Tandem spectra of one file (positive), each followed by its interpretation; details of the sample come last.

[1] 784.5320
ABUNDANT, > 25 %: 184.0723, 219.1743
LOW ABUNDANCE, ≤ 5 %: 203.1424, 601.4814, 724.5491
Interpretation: Tentatively Irganox 3114, CC(C)(C)c1cc(Cn2c(=O)n(Cc3cc(C(C)(C)C)c(O)c(C(C)(C)C)c3)c(=O)n(Cc3cc(C(C)(C)C)c(O)c(C(C)(C)C)c3)c2=O)cc(C(C)(C)C)c1O (C48H69N3O6, [M+H]+). This scan alone may not settle the call. (p = 0.52). tR 340 s.
Annotated peaks: m/z 184.0723 C7H10N3O3+; m/z 203.1424 C14H19O+; m/z 219.1743 C15H23O+
Ranked candidates for C48H69N3O6 [M+H]+: Irganox 3114, CC(C)(C)c1cc(Cn2c(=O)n(Cc3cc(C(C)(C)C)c(O)c(C(C)(C)C)c3)c(=O)n(Cc3cc(C(C)(C)C)c(O)c(C(C)(C)C)c3)c2=O)cc(C(C)(C)C)c1O (52%); other (48%)

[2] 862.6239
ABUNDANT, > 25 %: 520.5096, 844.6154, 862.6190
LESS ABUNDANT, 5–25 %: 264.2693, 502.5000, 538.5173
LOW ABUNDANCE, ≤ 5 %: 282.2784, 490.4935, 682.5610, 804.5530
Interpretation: A weak lead: Hex2Cer 34:1;O2, C46H87NO13, [M+H]+. (p = 0.67). tR 351 s.
Annotated peaks: m/z 264.2693 C18H34N+; m/z 502.5000 C34H64NO+; m/z 520.5096 C34H66NO2+; m/z 538.5173 C34H68NO3+; m/z 844.6154 C46H86NO12+ (H2O lost); m/z 862.6190 precursor

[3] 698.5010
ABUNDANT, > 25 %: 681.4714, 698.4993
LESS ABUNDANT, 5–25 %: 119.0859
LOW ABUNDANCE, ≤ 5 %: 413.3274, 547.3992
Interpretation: Tentative composition C42H68NO7+. (p = 0.58). tR 367 s.
Annotated peaks: m/z 119.0859 C9H11+; m/z 547.3992 C33H55O6+ (C9H13NO lost); m/z 681.4714 C42H65O7+ (NH3 lost); m/z 698.4993 precursor
Ranked candidates for C42H64O7 [M+NH4]+: CCCCCCCCCCCCCCCCCC(=O)OCC(O)C1OC(c2ccc(C)c(C)c2)OC2COC(c3ccc(C)c(C)c3)OC21 (14%); other (86%)

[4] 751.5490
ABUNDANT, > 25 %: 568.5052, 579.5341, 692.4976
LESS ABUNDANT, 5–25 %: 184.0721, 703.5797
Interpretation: Candidate ion formulas, none certain: C47H75O7+ (92% of fragment height). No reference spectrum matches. tR 374 s.

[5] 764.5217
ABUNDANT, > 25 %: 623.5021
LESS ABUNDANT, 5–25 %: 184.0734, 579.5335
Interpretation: Tentative composition C43H75NO8P+. This scan alone may not settle the call. tR 378 s.

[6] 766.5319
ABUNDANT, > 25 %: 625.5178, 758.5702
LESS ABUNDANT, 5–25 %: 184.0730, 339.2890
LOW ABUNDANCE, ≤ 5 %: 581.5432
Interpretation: Composition C43H77NO8P+; not identified further. tR 390 s.

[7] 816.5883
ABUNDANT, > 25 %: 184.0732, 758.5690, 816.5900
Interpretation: Composition C48H83NO7P+; not identified further. This scan alone may not settle the call. tR 407 s.

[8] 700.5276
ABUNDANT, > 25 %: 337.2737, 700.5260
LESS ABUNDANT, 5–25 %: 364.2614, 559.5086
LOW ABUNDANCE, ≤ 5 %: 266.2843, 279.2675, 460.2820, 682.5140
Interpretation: A weak lead: PE O-34:3, C39H74NO7P, [M+H]+. (p = 0.58). tR 408 s.
Annotated peaks: m/z 279.2675 C19H35O+; m/z 337.2737 C21H37O3+; m/z 460.2820 C23H43NO6P+; m/z 559.5086 C37H67O3+ (C2H8NO4P lost); m/z 700.5260 precursor

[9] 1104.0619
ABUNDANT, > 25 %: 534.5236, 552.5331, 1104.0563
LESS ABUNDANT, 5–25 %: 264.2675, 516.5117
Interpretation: Tentative composition C70H139N2O6+. Some main peaks are unassigned, so the spectrum may be mixed. tR 430 s.

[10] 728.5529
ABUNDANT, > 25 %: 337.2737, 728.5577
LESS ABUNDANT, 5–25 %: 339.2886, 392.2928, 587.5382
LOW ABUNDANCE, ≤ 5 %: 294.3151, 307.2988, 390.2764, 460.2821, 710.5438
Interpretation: A weak lead: PE O-36:3, C41H78NO7P, [M+H]+. (p = 0.52). tR 439 s.
Annotated peaks: m/z 307.2988 C21H39O+; m/z 337.2737 C21H37O3+; m/z 339.2886 C21H39O3+; m/z 460.2821 C23H43NO6P+; m/z 587.5382 C39H71O3+ (C2H8NO4P lost); m/z 728.5577 precursor

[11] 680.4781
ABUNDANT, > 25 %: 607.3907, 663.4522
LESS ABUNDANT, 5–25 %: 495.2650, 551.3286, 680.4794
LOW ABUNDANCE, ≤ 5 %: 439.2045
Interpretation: [M+NH4]+ of C42H63O4P, probably Tris(2,4-di-tert-butylphenyl)phosphate, CC(C)(C)c1ccc(OP(=O)(Oc2ccc(C(C)(C)C)cc2C(C)(C)C)Oc2ccc(C(C)(C)C)cc2C(C)(C)C)c(C(C)(C)C)c1. (p = 0.73). tR 459 s.
Annotated peaks: m/z 439.2045 C26H32O4P+; m/z 495.2650 C30H40O4P+ (C12H27N lost); m/z 551.3286 C34H48O4P+ (C8H19N lost); m/z 607.3907 C38H56O4P+ (C4H11N lost); m/z 663.4522 C42H64O4P+ (NH3 lost); m/z 680.4794 precursor
Ranked candidates for C42H63O4P [M+NH4]+: Tris(2,4-di-tert-butylphenyl)phosphate, CC(C)(C)c1ccc(OP(=O)(Oc2ccc(C(C)(C)C)cc2C(C)(C)C)Oc2ccc(C(C)(C)C)cc2C(C)(C)C)c(C(C)(C)C)c1 (73%); tris(3,5-ditert-butylphenyl) phosphate, CC(C)(C)c1cc(OP(=O)(Oc2cc(C(C)(C)C)cc(C(C)(C)C)c2)Oc2cc(C(C)(C)C)cc(C(C)(C)C)c2)cc(C(C)(C)C)c1 (4%); other (23%)

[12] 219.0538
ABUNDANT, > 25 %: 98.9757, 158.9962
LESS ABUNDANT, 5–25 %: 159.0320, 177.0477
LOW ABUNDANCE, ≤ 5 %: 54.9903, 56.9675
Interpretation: Reads as metal adduct ion. (p = 0.60). tR 471 s.

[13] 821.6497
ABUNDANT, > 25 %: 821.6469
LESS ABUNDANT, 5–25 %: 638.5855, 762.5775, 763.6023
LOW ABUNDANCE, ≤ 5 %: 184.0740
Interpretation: Probably SM 41:2;O2, C46H91N2O6P, as [M+Na]+. (p = 0.90). tR 478 s.
Annotated peaks: m/z 762.5775 C43H82NNaO6P+ (C3H9N lost); m/z 763.6023 C44H85NaO6P+ (C2H6N2 lost); m/z 821.6469 precursor

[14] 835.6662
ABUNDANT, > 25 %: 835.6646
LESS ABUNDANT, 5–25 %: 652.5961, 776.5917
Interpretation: Likely formula C47H93N2O6P ([M+Na]+, ion C47H93N2NaO6P+). (p = 0.75). tR 483 s.
Annotated peaks: m/z 776.5917 C44H84NNaO6P+ (C3H9N lost); m/z 835.6646 precursor

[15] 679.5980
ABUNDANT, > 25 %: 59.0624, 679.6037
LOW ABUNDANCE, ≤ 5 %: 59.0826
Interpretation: Composition C41H79N2O5+; not identified further. This ion alone may not settle the call. tR 484 s.

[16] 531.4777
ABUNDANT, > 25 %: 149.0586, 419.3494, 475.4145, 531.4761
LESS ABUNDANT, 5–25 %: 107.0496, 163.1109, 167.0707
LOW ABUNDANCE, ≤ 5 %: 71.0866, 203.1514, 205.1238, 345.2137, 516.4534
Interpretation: Likely Irganox 1076, CCCCCCCCCCCCCCCCCCOC(=O)CCc1cc(C(C)(C)C)c(O)c(C(C)(C)C)c1 or a close isomer (C35H62O3, [M+H]+). (p = 0.77). tR 490 s.
Annotated peaks: m/z 107.0496 C7H7O+; m/z 149.0586 C9H9O2+; m/z 163.1109 C11H15O+; m/z 167.0707 C9H11O3+; m/z 419.3494 C27H47O3+ (C8H16 lost); m/z 475.4145 C31H55O3+ (C4H8 lost); m/z 531.4761 precursor
Ranked candidates for C35H62O3 [M+H]+: Irganox 1076, CCCCCCCCCCCCCCCCCCOC(=O)CCc1cc(C(C)(C)C)c(O)c(C(C)(C)C)c1 (77%); other (23%)

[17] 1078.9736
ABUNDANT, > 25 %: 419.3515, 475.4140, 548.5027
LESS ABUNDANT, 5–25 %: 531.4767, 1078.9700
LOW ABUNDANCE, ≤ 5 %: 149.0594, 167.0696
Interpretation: Tentative composition C70H128NO6+. This ion alone may not settle the call. Some main peaks are unassigned, so the spectrum may be mixed. tR 491 s.

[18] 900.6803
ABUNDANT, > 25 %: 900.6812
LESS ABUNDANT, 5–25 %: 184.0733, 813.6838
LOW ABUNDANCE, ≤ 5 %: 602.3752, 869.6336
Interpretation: Likely formula C54H94NO7P ([M+H]+, ion C54H95NO7P+). (p = 0.83). tR 496 s.
Annotated peaks: m/z 184.0733 C5H15NO4P+; m/z 900.6812 precursor

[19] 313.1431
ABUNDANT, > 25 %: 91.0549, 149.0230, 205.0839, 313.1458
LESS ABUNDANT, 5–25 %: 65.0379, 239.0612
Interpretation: Likely Benzyl butyl phthalate, CCCCOC(=O)c1ccccc1C(=O)OCc1ccccc1 or a close isomer (C19H20O4, [M+H]+). (p = 0.81). tR 503 s.
Annotated peaks: m/z 65.0379 C5H5+; m/z 91.0549 C7H7+; m/z 149.0230 C8H5O3+ (C11H16O lost); m/z 313.1458 precursor
Ranked candidates for C19H20O4 [M+H]+: Benzyl butyl phthalate, CCCCOC(=O)c1ccccc1C(=O)OCc1ccccc1 (45%); other (55%)

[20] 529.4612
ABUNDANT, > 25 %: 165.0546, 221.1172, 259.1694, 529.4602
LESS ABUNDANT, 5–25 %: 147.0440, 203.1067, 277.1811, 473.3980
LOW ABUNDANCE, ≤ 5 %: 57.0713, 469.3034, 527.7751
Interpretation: [M+H]+ of C35H60O3; a weak lead is CCCCCCCCCCCCCCCCCCOC(=O)C=Cc1cc(C(C)(C)C)c(O)c(C(C)(C)C)c1 or something close to it. (p = 0.69). tR 503 s.
Annotated peaks: m/z 147.0440 C9H7O2+; m/z 165.0546 C9H9O3+; m/z 203.1067 C13H15O2+; m/z 221.1172 C13H17O3+; m/z 259.1694 C17H23O2+; m/z 277.1811 C17H25O3+; m/z 473.3980 C31H53O3+ (C4H8 lost); m/z 529.4602 precursor
Ranked candidates for C35H60O3 [M+H]+: CCCCCCCCCCCCCCCCCCOC(=O)C=Cc1cc(C(C)(C)C)c(O)c(C(C)(C)C)c1 (69%); other (31%)

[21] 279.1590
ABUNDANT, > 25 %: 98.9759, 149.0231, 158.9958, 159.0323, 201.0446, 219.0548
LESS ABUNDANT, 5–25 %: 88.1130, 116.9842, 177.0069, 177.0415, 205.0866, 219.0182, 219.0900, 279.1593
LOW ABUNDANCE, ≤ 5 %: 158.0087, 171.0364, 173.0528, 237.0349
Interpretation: Probably not a sample metabolite as such: calcium adduct ion, CaC10H27N2O4+. (p = 0.73). tR 510 s.

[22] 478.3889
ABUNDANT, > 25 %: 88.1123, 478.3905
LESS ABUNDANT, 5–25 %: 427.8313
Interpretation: By mass alone: 88.1123 C5H14N+. Candidate ion formulas, none certain: C29H52NO4+ (57% of fragment height). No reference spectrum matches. tR 517 s.

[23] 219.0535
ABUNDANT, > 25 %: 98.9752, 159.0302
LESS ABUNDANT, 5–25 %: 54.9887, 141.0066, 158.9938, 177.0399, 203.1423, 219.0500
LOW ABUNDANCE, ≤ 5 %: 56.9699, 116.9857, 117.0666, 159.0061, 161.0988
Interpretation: Reads as metal adduct ion. (p = 0.60). tR 523 s.

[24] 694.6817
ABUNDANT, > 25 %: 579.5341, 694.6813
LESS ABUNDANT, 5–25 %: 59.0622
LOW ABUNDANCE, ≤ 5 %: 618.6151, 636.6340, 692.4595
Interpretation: Reads as inorganic or metal-containing ion. (p = 0.80). tR 526 s.

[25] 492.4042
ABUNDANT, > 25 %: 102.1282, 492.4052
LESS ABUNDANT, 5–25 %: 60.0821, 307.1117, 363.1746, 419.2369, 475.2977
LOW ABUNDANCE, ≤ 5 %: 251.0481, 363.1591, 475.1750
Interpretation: Tentative composition C30H54NO4+. This scan alone may not settle the call. (p = 0.79). tR 533 s.

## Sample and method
Organism: Homo sapiens
Clinical group: Coats disease
Material: plasma
Title: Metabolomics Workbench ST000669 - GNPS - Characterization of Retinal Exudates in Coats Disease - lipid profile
Keywords: Metabolomics Workbench, ST000669, MS analysis
